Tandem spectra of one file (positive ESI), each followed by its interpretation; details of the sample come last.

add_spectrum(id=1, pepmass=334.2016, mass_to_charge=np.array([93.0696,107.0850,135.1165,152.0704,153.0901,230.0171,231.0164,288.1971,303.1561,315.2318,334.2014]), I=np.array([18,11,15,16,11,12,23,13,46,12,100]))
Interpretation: Ion formula probably C19H28NO4+. It comes off at 8.4 min.

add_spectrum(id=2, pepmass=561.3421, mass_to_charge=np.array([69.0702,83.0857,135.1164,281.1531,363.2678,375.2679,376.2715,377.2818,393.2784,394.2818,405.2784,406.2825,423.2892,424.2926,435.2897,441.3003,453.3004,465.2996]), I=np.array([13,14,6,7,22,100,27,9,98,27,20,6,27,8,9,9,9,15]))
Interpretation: C32H49O8+; most likely C32H48O8 as [M+H]+. No structure assigned. It comes off at 9.4 min.
Annotated peaks: m/z 465.2996 C30H41O4+ (loss of C2H8O4); m/z 453.3004 C29H41O4+; m/z 441.3003 C28H41O4+; m/z 435.2897 C29H39O3+; m/z 423.2892 C28H39O3+; m/z 393.2784 C27H37O2+; m/z 363.2678 C26H35O+; m/z 281.1531 C19H21O2+; m/z 135.1164 C10H15+; m/z 83.0857 C6H11+; m/z 69.0702 C5H9+

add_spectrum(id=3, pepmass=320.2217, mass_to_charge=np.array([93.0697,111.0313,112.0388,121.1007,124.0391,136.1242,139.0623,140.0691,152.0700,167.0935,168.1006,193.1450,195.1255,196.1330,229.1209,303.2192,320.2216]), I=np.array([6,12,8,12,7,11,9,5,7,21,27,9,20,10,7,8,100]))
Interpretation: Fragments with one fitting formula: 124.0391 C6H6NO2+, 121.1007 C9H13+, 112.0388 C5H6NO2+, 93.0697 C7H9+. No formula scored well. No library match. It comes off at 9.8 min.

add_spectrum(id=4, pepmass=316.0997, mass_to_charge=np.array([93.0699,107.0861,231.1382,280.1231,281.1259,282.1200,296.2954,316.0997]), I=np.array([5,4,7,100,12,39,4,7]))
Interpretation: Neutral losses: HCl to 280.1231. Fragments with one fitting formula: 93.0699 C7H9+. No formula scored well. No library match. It comes off at 10.5 min.

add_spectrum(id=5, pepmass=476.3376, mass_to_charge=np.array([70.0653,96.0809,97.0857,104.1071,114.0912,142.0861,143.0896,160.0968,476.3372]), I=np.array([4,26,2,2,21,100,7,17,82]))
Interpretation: Ion formula probably C28H46NO5+. This scan alone may not settle the call. It comes off at 10.5 min.
Annotated peaks: m/z 476.3372 precursor; m/z 160.0968 C7H14NO3+; m/z 142.0861 C7H12NO2+; m/z 114.0912 C6H12NO+; m/z 96.0809 C6H10N+

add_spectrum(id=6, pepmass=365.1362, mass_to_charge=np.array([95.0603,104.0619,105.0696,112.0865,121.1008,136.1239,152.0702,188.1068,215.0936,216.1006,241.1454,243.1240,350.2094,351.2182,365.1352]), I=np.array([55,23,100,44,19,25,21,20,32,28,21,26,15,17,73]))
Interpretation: Fragments with one fitting formula: 152.0702 C8H10NO2+, 121.1008 C9H13+, 112.0865 C5H10N3+, 105.0696 C8H9+, 95.0603 C5H7N2+. No formula scored well. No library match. It comes off at 11.0 min.

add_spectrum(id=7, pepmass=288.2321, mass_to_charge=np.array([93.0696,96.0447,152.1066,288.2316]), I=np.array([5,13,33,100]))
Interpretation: C19H30NO+; most likely C19H29NO as [M+H]+. No structure assigned. It comes off at 12.2 min.
Annotated peaks: m/z 288.2316 precursor; m/z 152.1066 C9H14NO+; m/z 96.0447 C5H6NO+; m/z 93.0696 C7H9+

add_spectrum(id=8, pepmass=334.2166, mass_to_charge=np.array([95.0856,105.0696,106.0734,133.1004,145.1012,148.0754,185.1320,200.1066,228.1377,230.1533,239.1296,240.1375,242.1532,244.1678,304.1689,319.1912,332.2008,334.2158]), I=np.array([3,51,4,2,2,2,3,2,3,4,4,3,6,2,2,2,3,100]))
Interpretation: [M+H]+ of C23H27NO; best candidate, uncertain: C=C1CCCC2(C)C=C3C(=C(C)C(=O)N3CCc3ccccc3)CC12. It comes off at 12.3 min.
Annotated peaks: m/z 334.2158 precursor; m/z 304.1689 C21H22NO+ (loss of C2H6); m/z 242.1532 C16H20NO+ (loss of C7H8); m/z 240.1375 C16H18NO+ (loss of C7H10); m/z 230.1533 C15H20NO+; m/z 228.1377 C15H18NO+; m/z 200.1066 C13H14NO+; m/z 185.1320 C14H17+; m/z 148.0754 C9H10NO+; m/z 133.1004 C10H13+; m/z 105.0696 C8H9+; m/z 95.0856 C7H11+
Chance of each structure for C23H27NO [M+H]+: C=C1CCCC2(C)C=C3C(=C(C)C(=O)N3CCc3ccccc3)CC12: 0.60; something else: 0.40

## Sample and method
Sample origin: Verongula (sponge)
Study design: Marine sponges of many genera from several tropical locations were profiled by LC-MS/MS to study bromotyrosine alkaloids and their link to the microbiome. The design is observational, comparing sponge genera, with technical replicate injections per specimen.
Method: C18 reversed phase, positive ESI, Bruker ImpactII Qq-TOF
Material: frozen sponge tissue
Extract: dichloromethane-methanol (1:1)
Title: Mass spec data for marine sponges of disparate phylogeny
